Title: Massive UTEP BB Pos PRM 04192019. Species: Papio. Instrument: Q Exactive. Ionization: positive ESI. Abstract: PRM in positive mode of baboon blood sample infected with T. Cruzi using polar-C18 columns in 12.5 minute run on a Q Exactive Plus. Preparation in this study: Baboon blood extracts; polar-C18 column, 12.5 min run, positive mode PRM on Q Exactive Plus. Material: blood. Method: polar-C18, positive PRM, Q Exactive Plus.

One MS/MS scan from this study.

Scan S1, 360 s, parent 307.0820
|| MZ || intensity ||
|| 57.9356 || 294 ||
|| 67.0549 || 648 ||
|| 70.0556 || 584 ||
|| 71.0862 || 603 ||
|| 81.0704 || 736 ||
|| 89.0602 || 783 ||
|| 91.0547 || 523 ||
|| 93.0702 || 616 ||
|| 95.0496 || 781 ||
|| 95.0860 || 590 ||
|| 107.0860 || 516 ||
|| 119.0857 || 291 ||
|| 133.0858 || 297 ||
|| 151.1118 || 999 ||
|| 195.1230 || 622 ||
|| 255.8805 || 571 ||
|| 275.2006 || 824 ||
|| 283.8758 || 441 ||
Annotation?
Ion formula probably C15H15O7+. The call may need more than this one scan.
